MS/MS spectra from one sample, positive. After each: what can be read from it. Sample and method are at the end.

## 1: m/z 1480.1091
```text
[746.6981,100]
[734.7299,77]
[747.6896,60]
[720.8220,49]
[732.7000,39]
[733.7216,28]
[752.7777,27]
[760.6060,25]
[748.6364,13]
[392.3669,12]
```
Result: Composition C84H157N2O14P2+; not identified further. Another ion of the same compound would help confirm this. Some main peaks are unassigned, so the spectrum may be mixed. Retention time: 56.9 min.

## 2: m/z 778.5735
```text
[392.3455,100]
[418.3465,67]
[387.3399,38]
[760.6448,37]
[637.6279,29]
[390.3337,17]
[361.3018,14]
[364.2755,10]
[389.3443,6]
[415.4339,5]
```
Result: Composition C45H81NO7P+; not identified further. A better scan would help confirm this. Retention time: 56.9 min.

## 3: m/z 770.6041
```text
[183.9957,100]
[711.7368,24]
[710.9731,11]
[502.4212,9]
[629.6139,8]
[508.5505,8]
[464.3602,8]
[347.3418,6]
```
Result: Best ion formula, uncertain: C44H85NO7P+. A better scan would help confirm this. Retention time: 57.1 min.

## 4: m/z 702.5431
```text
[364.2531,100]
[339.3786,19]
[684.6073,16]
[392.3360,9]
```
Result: Probably PE 34:0, C39H78NO8P, as [M+H-H2O]+. Retention time: 57.2 min.

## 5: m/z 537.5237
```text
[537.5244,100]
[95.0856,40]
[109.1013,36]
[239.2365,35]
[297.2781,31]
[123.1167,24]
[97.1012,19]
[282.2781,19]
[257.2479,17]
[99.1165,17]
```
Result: Best ion formula, uncertain: C35H69O3+. Another ion of the same compound would help confirm this. Retention time: 57.2 min.
Fragment ions: m/z 537.5244 precursor | m/z 297.2781 C19H37O2+ | m/z 257.2479 C16H33O2+ | m/z 239.2365 C16H31O+ | m/z 123.1167 C9H15+ | m/z 109.1013 C8H13+ | m/z 99.1165 C7H15+ | m/z 97.1012 C7H13+ | m/z 95.0856 C7H11+

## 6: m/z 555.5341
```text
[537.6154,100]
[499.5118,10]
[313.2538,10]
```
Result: Best ion formula, uncertain: C35H71O4+. A better scan would help confirm this. Some main peaks are unassigned, so the spectrum may be mixed. Retention time: 57.2 min.

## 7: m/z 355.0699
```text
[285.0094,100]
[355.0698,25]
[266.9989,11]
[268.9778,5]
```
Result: Reads as siloxane background ion. Retention time: 57.2 min.

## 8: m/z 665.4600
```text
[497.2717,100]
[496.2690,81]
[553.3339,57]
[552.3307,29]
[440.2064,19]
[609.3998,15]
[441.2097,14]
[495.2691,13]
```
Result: Best ion formula, uncertain: C42H64O4P+. The selected precursor is its M+2 isotope peak. Retention time: 57.2 min.

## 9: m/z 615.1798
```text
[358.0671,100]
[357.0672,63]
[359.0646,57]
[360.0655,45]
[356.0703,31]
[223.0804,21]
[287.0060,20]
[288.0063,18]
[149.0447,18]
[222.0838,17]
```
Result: Tentative formulas, best first: C27H32N2NaO13+ (score 0.08, explains 96%). Retention time: 57.3 min.

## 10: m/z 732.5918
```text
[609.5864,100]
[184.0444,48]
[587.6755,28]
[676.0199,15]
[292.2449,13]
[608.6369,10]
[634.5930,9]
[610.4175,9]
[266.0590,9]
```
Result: Best ion formula, uncertain: C41H83NO7P+. Retention time: 57.5 min.

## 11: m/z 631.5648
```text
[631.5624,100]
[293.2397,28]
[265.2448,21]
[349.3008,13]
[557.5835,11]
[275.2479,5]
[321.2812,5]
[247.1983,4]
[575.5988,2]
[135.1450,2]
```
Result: Composition C41H75O4+; not identified further. A better scan would help confirm this. Retention time: 57.9 min.

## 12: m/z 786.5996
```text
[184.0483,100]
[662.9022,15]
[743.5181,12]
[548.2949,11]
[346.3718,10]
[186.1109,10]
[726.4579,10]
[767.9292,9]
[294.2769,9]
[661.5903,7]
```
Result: Best ion formula, uncertain: C44H85NO8P+. Retention time: 57.9 min.

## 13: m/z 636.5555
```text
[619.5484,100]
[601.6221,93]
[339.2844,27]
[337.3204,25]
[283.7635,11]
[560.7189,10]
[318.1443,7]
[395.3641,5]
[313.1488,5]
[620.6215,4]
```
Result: Best ion formula, uncertain: C39H74NO5+. A better scan would help confirm this. Retention time: 57.9 min.

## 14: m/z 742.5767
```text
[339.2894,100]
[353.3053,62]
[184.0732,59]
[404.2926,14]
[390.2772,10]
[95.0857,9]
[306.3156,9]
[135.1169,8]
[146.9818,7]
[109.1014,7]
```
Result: Best ion formula, uncertain: C42H81NO7P+. Retention time: 58.0 min.
Fragment ions: m/z 404.2926 C21H43NO4P+ | m/z 353.3053 C22H41O3+ | m/z 339.2894 C21H39O3+ | m/z 306.3156 C21H40N+ | m/z 184.0732 C5H15NO4P+ | m/z 135.1169 C10H15+ | m/z 109.1014 C8H13+ | m/z 95.0857 C7H11+

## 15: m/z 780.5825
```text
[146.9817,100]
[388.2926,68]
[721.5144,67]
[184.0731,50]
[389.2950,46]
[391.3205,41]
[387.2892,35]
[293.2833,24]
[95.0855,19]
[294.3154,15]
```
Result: Fragments with one fitting formula: 95.0855 C7H11+. Retention time: 58.0 min.

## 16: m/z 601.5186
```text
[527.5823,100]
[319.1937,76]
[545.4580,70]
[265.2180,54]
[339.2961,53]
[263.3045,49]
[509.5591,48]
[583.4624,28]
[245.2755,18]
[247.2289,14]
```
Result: Best ion formula, uncertain: C39H69O4+. Retention time: 58.1 min.

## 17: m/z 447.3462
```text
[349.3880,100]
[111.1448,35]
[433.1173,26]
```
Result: Best ion formula, uncertain: C28H47O4+. Retention time: 58.1 min.

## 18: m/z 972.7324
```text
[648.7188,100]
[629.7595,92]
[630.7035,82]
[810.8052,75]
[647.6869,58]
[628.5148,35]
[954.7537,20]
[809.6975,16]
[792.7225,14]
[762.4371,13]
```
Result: Best ion formula, uncertain: C54H102NO13+. A better scan would help confirm this. Retention time: 58.1 min.

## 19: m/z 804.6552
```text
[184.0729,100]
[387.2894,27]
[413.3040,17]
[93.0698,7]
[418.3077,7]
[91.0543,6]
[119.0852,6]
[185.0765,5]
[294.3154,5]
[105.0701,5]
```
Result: Fragments with one fitting formula: 119.0852 C9H11+, 105.0701 C8H9+, 93.0698 C7H9+, 91.0543 C7H7+. Retention time: 58.2 min.

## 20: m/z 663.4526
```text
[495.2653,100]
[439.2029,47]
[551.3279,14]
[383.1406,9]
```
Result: Likely Tris(2,4-di-tert-butylphenyl)phosphate, CC(C)(C)c1ccc(OP(=O)(Oc2ccc(C(C)(C)C)cc2C(C)(C)C)Oc2ccc(C(C)(C)C)cc2C(C)(C)C)c(C(C)(C)C)c1 or a close isomer (C42H63O4P, [M+H]+). Retention time: 58.2 min.
Possible structures for C42H63O4P [M+H]+ (probability): Tris(2,4-di-tert-butylphenyl)phosphate, CC(C)(C)c1ccc(OP(=O)(Oc2ccc(C(C)(C)C)cc2C(C)(C)C)Oc2ccc(C(C)(C)C)cc2C(C)(C)C)c(C(C)(C)C)c1, p=0.43 | tris(3,5-ditert-butylphenyl) phosphate, CC(C)(C)c1cc(OP(=O)(Oc2cc(C(C)(C)C)cc(C(C)(C)C)c2)Oc2cc(C(C)(C)C)cc(C(C)(C)C)c2)cc(C(C)(C)C)c1, p=0.03 | not listed, p=0.54
Fragment ions: m/z 551.3279 C34H48O4P+ | m/z 495.2653 C30H40O4P+ | m/z 439.2029 C26H32O4P+ | m/z 383.1406 C22H24O4P+

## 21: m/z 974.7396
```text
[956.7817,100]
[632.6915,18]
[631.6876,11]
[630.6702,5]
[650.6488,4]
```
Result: Composition C54H102NO13+; not identified further. The selected precursor is its M+2 isotope peak. Retention time: 58.2 min.

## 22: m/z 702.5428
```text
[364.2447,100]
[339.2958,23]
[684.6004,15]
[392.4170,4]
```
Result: Composition C39H77NO7P+; not identified further. A better scan would help confirm this. Retention time: 58.2 min.

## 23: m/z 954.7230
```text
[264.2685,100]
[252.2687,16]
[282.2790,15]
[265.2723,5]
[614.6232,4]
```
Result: Tentatively the lipid Hex2Cer 42:2;O2 (C54H101NO13, [M+H-H2O]+). Retention time: 58.2 min.
Fragment ions: m/z 614.6232 C42H80NO+ | m/z 282.2790 C18H36NO+ | m/z 264.2685 C18H34N+ | m/z 252.2687 C17H34N+

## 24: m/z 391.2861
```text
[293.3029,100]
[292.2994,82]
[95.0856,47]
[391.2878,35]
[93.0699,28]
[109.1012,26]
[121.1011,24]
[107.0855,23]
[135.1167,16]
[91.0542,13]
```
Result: Ion C24H39O4+, likely [M+H]+ of C24H38O4; structure open. Retention time: 58.3 min.
Fragment ions: m/z 391.2878 precursor | m/z 135.1167 C10H15+ | m/z 121.1011 C9H13+ | m/z 109.1012 C8H13+ | m/z 107.0855 C8H11+ | m/z 95.0856 C7H11+ | m/z 93.0699 C7H9+ | m/z 91.0542 C7H7+

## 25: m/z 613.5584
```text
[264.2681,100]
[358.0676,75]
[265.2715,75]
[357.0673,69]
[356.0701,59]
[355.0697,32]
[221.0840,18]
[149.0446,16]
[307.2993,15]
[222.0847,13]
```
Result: Not annotated. Retention time: 58.4 min.

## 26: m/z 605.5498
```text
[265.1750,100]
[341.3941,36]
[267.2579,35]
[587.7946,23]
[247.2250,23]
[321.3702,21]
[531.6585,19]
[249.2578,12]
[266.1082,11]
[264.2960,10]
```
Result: Best ion formula, uncertain: C39H73O4+. Retention time: 58.4 min.

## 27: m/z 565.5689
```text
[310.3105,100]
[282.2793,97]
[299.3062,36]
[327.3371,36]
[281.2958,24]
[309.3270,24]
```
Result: [M+H]+ of C36H72N2O2; a weak lead is N-[2-(hexadecanoylamino)ethyl]octadecanamide, CCCCCCCCCCCCCCCCCC(=O)NCCNC(=O)CCCCCCCCCCCCCCC or something close to it. Retention time: 58.6 min.
Possible structures for C36H72N2O2 [M+H]+ (probability): N-[2-(hexadecanoylamino)ethyl]octadecanamide, CCCCCCCCCCCCCCCCCC(=O)NCCNC(=O)CCCCCCCCCCCCCCC, p=0.44 | not listed, p=0.56
Fragment ions: m/z 327.3371 C20H43N2O+ | m/z 310.3105 C20H40NO+ | m/z 309.3270 C20H41N2+ | m/z 299.3062 C18H39N2O+ | m/z 282.2793 C18H36NO+ | m/z 281.2958 C18H37N2+

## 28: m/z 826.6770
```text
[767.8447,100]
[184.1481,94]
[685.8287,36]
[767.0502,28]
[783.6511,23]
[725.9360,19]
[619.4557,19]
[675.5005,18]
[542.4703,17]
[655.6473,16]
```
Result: Best ion formula, uncertain: C48H92NO9+. Another ion of the same compound would help confirm this. Retention time: 58.7 min.

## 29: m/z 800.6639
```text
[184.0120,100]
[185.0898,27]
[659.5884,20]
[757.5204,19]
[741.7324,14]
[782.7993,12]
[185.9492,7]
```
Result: Tentatively the lipid SM 40:3;O2 (C45H87N2O6P, [M+NH4]+). A better scan would help confirm this. Retention time: 58.7 min.

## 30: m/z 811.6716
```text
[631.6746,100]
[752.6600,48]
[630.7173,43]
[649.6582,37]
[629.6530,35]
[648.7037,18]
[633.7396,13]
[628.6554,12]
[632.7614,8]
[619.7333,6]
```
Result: Lipid SM 42:3;O2 (C47H91N2O6P, [M+H]+); chains and positions are not fixed. A better scan would help confirm this. Retention time: 58.8 min.
Fragment ions: m/z 649.6582 C42H85N2O2+ | m/z 648.7037 C44H90NO+ | m/z 631.6746 C44H87O+

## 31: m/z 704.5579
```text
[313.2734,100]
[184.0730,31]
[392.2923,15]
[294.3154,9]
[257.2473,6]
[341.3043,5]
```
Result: Tentatively the lipid PE O-34:1 (C39H78NO7P, [M+H]+). Retention time: 58.8 min.
Fragment ions: m/z 392.2923 C20H43NO4P+ | m/z 341.3043 C21H41O3+ | m/z 313.2734 C19H37O3+ | m/z 294.3154 C20H40N+ | m/z 257.2473 C16H33O2+ | m/z 184.0730 C5H15NO4P+

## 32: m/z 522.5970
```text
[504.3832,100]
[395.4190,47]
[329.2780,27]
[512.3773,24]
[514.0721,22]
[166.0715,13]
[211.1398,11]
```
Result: Best ion formula, uncertain: C36H76N+. Retention time: 58.8 min.

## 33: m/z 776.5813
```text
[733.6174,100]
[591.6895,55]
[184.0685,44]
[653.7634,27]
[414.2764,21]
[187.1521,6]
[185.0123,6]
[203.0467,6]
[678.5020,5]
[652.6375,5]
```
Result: Composition C42H83NO9P+; not identified further. A better scan would help confirm this. Some main peaks are unassigned, so the spectrum may be mixed. Retention time: 58.9 min.

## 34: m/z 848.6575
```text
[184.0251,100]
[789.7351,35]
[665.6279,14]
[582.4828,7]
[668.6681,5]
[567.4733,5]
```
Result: Best ion formula, uncertain: C48H91NNaO9+. A better scan would help confirm this. Retention time: 59.0 min.

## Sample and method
Species: Homo sapiens
Mass spectrometer: LTQ Orbitrap Velos
Time: 12 h
Treatment: mock infection
Extract: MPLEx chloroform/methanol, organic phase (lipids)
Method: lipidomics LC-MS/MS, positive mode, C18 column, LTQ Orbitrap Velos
Strain: Calu-3
Material: cultured lung cells, lipid extract
Study: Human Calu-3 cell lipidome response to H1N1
